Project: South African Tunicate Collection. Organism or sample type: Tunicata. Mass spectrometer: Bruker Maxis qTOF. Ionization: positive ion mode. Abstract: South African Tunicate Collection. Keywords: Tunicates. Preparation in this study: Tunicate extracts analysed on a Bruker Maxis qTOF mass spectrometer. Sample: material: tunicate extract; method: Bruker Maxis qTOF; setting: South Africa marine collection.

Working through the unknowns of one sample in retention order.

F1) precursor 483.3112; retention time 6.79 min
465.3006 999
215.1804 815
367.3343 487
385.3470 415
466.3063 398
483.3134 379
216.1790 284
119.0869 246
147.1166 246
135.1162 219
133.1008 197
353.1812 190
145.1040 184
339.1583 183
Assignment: Neutral losses: H2O to 465.3006. Fragments with one fitting formula: 119.0869 C9H11+. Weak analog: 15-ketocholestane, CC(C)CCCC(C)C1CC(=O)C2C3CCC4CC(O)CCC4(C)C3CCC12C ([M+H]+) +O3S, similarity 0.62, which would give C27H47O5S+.

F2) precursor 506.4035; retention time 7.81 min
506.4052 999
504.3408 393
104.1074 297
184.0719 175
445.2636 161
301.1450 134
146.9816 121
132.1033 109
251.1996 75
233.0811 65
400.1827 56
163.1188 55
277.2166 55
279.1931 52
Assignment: Fragments with one fitting formula: 132.1033 C6H14NO2+, 104.1074 C5H14NO+. Often a marker: 104.1074 (choline); isomers are possible.

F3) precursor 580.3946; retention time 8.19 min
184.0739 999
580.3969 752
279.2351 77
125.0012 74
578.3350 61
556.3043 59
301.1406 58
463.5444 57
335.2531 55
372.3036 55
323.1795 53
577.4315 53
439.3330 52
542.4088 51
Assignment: Tentative composition C29H59NO8P+.
Fragment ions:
  580.3969 precursor
  439.3330 C26H48O3P+ loss of C3H11NO5
  301.1406 C11H26O7P+
  125.0012 C2H6O4P+

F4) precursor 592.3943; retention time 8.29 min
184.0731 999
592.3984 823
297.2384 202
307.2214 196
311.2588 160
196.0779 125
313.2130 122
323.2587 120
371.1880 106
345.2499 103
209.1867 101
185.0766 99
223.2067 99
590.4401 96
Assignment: A weak lead: PC 22:1, C30H58NO8P, [M+H]+.
Fragment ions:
  592.3984 precursor
  323.2587 C20H35O3+
  313.2130 C14H34O5P+
  311.2588 C19H35O3+
  223.2067 C15H27O+

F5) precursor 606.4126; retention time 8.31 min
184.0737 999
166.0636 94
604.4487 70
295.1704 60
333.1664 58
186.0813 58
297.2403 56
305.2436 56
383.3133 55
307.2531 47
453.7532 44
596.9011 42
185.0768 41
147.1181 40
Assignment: C31H61NO8P+; most likely C31H60NO8P as [M+H]+. No structure assigned. Class: Glycerophospholipids.
Fragment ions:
  383.3133 C23H43O4+
  295.1704 C20H23O2+
  166.0636 C5H13NO3P+
  147.1181 C11H15+

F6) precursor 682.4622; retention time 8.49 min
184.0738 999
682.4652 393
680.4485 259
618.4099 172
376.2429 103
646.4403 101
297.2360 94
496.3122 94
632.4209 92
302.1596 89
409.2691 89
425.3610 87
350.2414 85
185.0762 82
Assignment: [M+H]+ of C34H68NO10P; a weak lead is COCCCCCCCCCCCC(=O)OCC(COP(=O)([O-])OCC[N+](C)(C)C)OC(=O)CCCCCCCCCCCOC or something close to it.
Fragment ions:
  682.4652 precursor
  646.4403 C34H65NO8P+ loss of 2 H2O
  618.4099 C32H61NO8P+ loss of C2H8O2
  425.3610 C26H49O4+
  302.1596 C14H24NO6+
Possible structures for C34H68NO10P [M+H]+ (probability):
  0.68 COCCCCCCCCCCCC(=O)OCC(COP(=O)([O-])OCC[N+](C)(C)C)OC(=O)CCCCCCCCCCCOC
  0.32 none of these

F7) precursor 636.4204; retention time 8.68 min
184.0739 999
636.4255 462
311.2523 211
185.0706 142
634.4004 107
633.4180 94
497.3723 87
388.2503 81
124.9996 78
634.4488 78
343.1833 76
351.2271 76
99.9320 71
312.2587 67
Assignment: A weak lead: PC 24:1;O, C32H62NO9P, [M+H]+.
Fragment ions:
  636.4255 precursor
  124.9996 C2H6O4P+

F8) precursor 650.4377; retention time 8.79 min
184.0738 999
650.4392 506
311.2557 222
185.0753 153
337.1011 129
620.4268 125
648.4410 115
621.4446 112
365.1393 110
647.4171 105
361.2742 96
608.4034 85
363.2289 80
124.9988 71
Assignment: Probably PC 25:1;O, C33H64NO9P, as [M+H]+.
Fragment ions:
  650.4392 precursor
  620.4268 C32H63NO8P+ loss of CH2O
  365.1393 C15H26O8P+
  363.2289 C18H36O5P+
  124.9988 C2H6O4P+

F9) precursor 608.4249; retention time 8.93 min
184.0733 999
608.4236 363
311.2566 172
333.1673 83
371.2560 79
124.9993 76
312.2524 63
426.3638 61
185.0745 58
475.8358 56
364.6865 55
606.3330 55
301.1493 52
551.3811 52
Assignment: Probably PC 23:0, C31H62NO8P, as [M+H]+.
Fragment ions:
  608.4236 precursor
  371.2560 C17H40O6P+
  333.1673 C12H30O8P+
  312.2524 C18H34NO3+
  311.2566 C19H35O3+
  124.9993 C2H6O4P+

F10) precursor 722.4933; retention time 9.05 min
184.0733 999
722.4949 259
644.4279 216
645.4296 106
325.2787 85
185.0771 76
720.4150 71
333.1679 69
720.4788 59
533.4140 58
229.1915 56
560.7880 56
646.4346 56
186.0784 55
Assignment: C37H73NO10P+; most likely C37H72NO10P as [M+H]+. No structure assigned. Class: Glycerophospholipids.
Fragment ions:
  722.4949 precursor
  644.4279 C34H63NO8P+ loss of C3H10O2
Possible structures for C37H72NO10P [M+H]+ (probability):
  0.38 CCCCCCCCCCCCCCCCCC(=O)OCC(COP(=O)([O-])OCC[N+](C)(C)C)OC(=O)CCCCCCCCC(=O)OC
  0.62 none of these

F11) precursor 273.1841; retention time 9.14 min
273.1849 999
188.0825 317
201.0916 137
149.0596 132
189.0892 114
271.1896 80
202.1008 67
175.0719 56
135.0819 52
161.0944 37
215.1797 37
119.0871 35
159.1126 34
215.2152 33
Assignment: Tentative composition C18H25O2+.
Fragment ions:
  273.1849 precursor
  215.1797 C16H23+ loss of C2H2O2
  201.0916 C13H13O2+ loss of C5H12
  149.0596 C9H9O2+ loss of C9H16
  135.0819 C9H11O+ loss of C9H14O

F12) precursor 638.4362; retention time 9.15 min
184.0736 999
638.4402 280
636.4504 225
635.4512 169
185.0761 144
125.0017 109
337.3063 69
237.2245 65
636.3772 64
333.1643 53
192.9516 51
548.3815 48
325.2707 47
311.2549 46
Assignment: A weak lead: PS O-26:0, C32H64NO9P, [M+H]+.

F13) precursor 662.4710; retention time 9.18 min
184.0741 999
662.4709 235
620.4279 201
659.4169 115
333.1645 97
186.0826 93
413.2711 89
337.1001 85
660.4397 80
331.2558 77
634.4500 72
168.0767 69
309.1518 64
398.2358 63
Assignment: A weak lead: PC 27:1, C35H68NO8P, [M+H]+.
Fragment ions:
  662.4709 precursor
  634.4500 C33H65NO8P+ loss of C2H4
  620.4279 C32H63NO8P+ loss of C3H6

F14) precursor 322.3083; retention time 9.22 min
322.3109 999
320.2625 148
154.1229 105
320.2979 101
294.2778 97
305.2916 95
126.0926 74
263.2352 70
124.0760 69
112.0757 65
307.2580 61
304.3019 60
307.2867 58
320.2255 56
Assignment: Tentative composition C21H40NO+. This scan alone may not settle the call.
Fragment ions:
  322.3109 precursor
  304.3019 C21H38N+ loss of H2O
  294.2778 C19H36NO+ loss of C2H4
  154.1229 C9H16NO+ loss of C12H24
  126.0926 C7H12NO+ loss of C14H28
  124.0760 C7H10NO+ loss of C14H30
  112.0757 C6H10NO+

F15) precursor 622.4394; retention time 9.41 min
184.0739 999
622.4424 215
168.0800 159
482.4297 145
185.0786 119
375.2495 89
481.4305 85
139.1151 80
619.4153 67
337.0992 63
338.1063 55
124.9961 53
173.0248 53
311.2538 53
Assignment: Tentative composition C32H65NO8P+.

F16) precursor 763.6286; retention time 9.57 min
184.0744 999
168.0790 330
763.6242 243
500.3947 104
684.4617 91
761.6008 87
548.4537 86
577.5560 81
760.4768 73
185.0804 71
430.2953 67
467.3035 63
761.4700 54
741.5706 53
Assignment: A weak lead: PC O-34:1, C42H84NO7P, [M+NH4]+.
Fragment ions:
  577.5560 C38H73O3+ loss of C4H15N2O4P
  430.2953 C19H45NO7P+
  168.0790 C5H15NO3P+

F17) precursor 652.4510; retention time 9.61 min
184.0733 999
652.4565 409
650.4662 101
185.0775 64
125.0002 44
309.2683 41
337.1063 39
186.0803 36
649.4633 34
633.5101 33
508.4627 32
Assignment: C33H67NO9P+; most likely C33H66NO9P as [M+H]+. No structure assigned. Class: Glycerophospholipids.
Fragment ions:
  652.4565 precursor
  125.0002 C2H6O4P+

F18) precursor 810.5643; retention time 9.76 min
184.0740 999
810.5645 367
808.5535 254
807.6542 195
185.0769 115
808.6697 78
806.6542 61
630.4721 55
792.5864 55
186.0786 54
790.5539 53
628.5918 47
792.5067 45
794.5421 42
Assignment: C45H81NO9P+; most likely C45H80NO9P as [M+H]+. No structure assigned. Class: Glycerophospholipids.

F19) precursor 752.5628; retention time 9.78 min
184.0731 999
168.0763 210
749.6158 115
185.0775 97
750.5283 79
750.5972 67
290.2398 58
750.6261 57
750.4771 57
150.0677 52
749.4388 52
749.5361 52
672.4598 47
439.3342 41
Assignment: Tentative composition C43H79NO7P+.
Fragment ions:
  439.3342 C26H48O3P+

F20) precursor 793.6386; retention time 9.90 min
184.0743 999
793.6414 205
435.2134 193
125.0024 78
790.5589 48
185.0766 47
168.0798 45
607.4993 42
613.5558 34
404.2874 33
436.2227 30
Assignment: C43H90N2O8P+; most likely C43H86NO8P as [M+NH4]+. No structure assigned. Class: Glycerophospholipids.

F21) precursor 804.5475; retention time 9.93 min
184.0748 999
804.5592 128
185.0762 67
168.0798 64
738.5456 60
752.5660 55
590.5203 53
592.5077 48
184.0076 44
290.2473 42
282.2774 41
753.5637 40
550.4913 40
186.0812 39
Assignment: Tentative composition C46H79NO8P+.
Fragment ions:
  804.5592 precursor
  738.5456 C42H77NO7P+ loss of C4H2O
  290.2473 C19H32NO+
  282.2774 C18H36NO+

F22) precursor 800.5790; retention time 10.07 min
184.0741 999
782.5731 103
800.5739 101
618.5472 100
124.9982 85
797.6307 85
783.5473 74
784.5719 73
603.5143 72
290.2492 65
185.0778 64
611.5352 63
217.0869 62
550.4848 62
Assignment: Probably PC 36:3;O, C44H82NO9P, as [M+H]+.
Fragment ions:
  800.5739 precursor
  782.5731 C44H81NO8P+ loss of H2O
  618.5472 C39H72NO4+ loss of C5H11O5P
  550.4848 C34H64NO4+
  290.2492 C19H32NO+
  217.0869 C13H13O3+

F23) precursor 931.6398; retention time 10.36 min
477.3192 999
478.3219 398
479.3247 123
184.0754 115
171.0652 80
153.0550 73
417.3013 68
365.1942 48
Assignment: Tentative composition C52H92NaO12+.
Fragment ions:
  171.0652 C8H11O4+
  153.0550 C8H9O3+

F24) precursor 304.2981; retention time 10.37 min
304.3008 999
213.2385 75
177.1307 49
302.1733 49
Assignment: Tentative composition C21H38N+. This scan alone may not settle the call.

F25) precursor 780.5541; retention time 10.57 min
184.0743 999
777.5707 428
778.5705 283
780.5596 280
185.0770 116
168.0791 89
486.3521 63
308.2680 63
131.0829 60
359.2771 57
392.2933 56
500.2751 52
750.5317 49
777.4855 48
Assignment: C44H79NO8P+; most likely C44H78NO8P as [M+H]+. No structure assigned. Class: Glycerophospholipids.
Fragment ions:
  780.5596 precursor
  500.2751 C25H43NO7P+
  359.2771 C20H39O5+
  168.0791 C5H15NO3P+

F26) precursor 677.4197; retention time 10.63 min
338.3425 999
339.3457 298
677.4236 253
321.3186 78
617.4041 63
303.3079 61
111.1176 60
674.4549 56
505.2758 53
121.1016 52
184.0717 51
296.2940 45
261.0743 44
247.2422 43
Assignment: Fragments with one fitting formula: 121.1016 C9H13+, 111.1176 C8H15+.

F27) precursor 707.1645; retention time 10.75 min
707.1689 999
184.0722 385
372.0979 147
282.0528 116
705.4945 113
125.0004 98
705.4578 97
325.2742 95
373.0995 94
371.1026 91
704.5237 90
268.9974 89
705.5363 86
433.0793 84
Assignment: Formula candidates: C22H36N4O20P+ (80% of fragment height).

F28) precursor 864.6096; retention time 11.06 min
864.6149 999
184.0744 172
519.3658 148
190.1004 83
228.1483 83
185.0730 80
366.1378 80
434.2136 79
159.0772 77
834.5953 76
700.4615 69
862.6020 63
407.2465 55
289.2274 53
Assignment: Tentative composition C49H87NO9P+.
Fragment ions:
  864.6149 precursor
  700.4615 C37H67NO9P+ loss of C12H20
  519.3658 C31H51O6+

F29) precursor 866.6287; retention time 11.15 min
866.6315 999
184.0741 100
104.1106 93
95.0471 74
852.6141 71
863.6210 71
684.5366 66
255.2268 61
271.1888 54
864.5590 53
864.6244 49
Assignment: Tentative composition C49H89NO9P+.

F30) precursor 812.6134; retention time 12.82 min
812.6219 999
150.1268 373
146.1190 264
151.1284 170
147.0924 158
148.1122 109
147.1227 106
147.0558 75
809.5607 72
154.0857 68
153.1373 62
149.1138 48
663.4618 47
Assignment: Fragments with one fitting formula: 148.1122 C10H14N+, 146.1190 C7H16NO2+.

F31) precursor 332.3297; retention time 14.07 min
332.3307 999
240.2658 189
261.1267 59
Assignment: Composition C23H42N+; not identified further. This scan alone may not settle the call.
